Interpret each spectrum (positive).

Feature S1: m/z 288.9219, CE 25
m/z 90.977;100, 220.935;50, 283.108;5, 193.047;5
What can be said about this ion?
Reads as inorganic or metal-containing ion. It comes off at 7.6 min.

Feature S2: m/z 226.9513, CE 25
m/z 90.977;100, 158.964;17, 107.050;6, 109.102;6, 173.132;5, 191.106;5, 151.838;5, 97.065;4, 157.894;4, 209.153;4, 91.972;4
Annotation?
Probably not a sample metabolite as such: salt cluster ion, C3HO4F3Na3+. It comes off at 7.6 min.

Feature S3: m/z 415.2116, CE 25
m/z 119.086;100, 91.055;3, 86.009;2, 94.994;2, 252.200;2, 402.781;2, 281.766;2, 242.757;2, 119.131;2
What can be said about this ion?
Best ion formula, uncertain: C24H31O6+. It comes off at 7.6 min.
Ranked candidates: Schizandrin, COc1cc2c(c(OC)c1OC)-c1c(cc(OC)c(OC)c1OC)CC(C)(O)C(C)C2 as [M+H-H2O]+: 31%; CCc1ccc(C2OC3COC(c4ccc(CC)cc4)OC3C(C(O)CO)O2)cc1 as [M+H]+: 4%; something else: 65%
Assigned peaks: 119.086 C9H11+

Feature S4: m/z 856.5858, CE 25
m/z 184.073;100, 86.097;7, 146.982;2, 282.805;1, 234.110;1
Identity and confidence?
Probably PC 42:8;O, C50H84NO9P, as [M+H-H2O]+. It comes off at 7.6 min.
Assigned peaks: 86.097 C5H12N+; 184.073 C5H15NO4P+

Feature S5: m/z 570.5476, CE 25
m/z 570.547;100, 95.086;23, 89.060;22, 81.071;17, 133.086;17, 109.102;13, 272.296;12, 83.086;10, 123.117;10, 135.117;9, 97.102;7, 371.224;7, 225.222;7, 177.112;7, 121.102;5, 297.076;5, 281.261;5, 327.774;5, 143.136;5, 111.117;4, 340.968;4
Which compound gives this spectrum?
Low-mass fragments fit 135.117 C10H15+, 123.117 C9H15+, 121.102 C9H13+, 109.102 C8H13+, 97.102 C7H13+, 95.086 C7H11+, 89.060 C4H9O2+, 83.086 C6H11+, 81.071 C6H9+. Possible markers: 89.060 (polyethylene glycol unit). Formula: undetermined. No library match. It comes off at 7.6 min.

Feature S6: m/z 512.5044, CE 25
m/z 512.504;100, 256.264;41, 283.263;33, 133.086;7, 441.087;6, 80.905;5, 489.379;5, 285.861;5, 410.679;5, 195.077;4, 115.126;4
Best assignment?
Ion formula C32H66NO3+; adduct and structure open. This scan alone may not settle the call. It comes off at 7.6 min.

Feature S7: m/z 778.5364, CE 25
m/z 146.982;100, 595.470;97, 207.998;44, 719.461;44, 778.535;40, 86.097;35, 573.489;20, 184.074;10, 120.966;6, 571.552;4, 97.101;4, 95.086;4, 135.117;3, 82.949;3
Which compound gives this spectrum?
Best ion formula, uncertain: C42H78NNaO8P+. It comes off at 7.7 min.

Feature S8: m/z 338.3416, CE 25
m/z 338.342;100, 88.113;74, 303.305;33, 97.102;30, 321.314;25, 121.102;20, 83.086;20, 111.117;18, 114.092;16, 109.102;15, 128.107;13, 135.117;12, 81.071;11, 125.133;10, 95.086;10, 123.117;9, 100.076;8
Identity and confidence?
Probably FA 22:1 amide, C22H43NO, as [M+H]+. It comes off at 7.7 min.
Assigned peaks: 81.071 C6H9+; 83.086 C6H11+; 88.113 C5H14N+; 95.086 C7H11+; 97.102 C7H13+; 100.076 C5H10NO+; 109.102 C8H13+; 111.117 C8H15+; 114.092 C6H12NO+; 121.102 C9H13+; 123.117 C9H15+; 125.133 C9H17+; 128.107 C7H14NO+; 135.117 C10H15+; 338.342 C22H44NO+ (precursor)

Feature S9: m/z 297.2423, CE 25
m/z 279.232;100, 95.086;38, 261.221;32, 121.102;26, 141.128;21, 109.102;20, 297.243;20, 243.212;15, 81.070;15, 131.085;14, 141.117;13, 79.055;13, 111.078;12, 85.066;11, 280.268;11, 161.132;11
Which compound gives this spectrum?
Ion formula C18H33O3+; adduct and structure open. This scan alone may not settle the call. It comes off at 7.6 min.

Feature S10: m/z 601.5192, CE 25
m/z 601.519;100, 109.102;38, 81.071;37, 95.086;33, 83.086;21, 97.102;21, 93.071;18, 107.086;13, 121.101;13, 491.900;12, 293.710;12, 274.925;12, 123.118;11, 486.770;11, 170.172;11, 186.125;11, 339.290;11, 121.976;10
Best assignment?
Best ion formula, uncertain: C39H69O4+. It comes off at 7.7 min.
Assigned peaks: 81.071 C6H9+; 83.086 C6H11+; 93.071 C7H9+; 95.086 C7H11+; 97.102 C7H13+; 107.086 C8H11+; 109.102 C8H13+; 121.101 C9H13+; 123.118 C9H15+; 339.290 C21H39O3+; 601.519 C39H69O4+ (precursor)

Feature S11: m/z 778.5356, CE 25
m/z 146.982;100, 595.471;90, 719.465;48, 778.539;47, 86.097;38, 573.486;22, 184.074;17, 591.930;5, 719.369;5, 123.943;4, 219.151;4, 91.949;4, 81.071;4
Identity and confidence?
Best ion formula, uncertain: C42H78NNaO8P+. Likely class: Glycerophospholipids. It comes off at 7.6 min.
Assigned peaks: 81.071 C6H9+; 86.097 C5H12N+; 146.982 C2H5NaO4P+; 573.486 C35H66NaO4+; 719.465 C39H69NaO8P+ (C3H9N lost); 778.539 C42H78NNaO8P+ (precursor)

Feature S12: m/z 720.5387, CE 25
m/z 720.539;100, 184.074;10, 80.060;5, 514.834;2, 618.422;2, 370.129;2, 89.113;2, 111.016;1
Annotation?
Tentative formulas, best first: C40H75NNaO8+ (66% of fragment height). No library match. It comes off at 7.6 min.

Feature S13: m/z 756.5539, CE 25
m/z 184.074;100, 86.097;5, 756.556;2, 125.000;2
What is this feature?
C42H79NO8P+; most likely C42H78NO8P as [M+H]+. No structure assigned. Likely class: Glycerophospholipids. It comes off at 7.7 min.
Assigned peaks: 86.097 C5H12N+; 184.074 C5H15NO4P+; 756.556 C42H79NO8P+ (precursor)

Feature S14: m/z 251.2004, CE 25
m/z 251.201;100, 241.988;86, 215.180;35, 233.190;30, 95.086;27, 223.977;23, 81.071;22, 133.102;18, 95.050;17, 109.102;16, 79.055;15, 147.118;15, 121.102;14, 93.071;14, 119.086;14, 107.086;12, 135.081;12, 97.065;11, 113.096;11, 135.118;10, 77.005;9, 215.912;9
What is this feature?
Ion formula C16H27O2+; adduct and structure open. It comes off at 7.6 min.
Assigned peaks: 79.055 C6H7+; 81.071 C6H9+; 93.071 C7H9+; 95.050 C6H7O+; 95.086 C7H11+; 97.065 C6H9O+; 107.086 C8H11+; 109.102 C8H13+; 113.096 C7H13O+; 119.086 C9H11+; 121.102 C9H13+; 133.102 C10H13+; 135.081 C9H11O+; 135.118 C10H15+; 147.118 C11H15+; 215.180 C16H23+ (2 H2O lost); 233.190 C16H25O+ (H2O lost); 251.201 C16H27O2+ (precursor)

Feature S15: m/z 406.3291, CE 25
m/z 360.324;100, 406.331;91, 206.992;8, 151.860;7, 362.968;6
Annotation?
Best ion formula, uncertain: C23H45NNaO3+. This scan alone may not settle the call. It comes off at 7.7 min.

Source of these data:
Mass spectrometer: Thermo Q Exactive Orbitrap
Sample metadata: run type: pooled QC; method: positive ion mode; sample source: Renal cancer cells (RCC4) Factor Value[Ion; material: Renal cancer cells (RCC4); chromatography: Reversed phase; ACQUITY UPLC CSH C18 (150 x 2.1mm,1.7um)
Project: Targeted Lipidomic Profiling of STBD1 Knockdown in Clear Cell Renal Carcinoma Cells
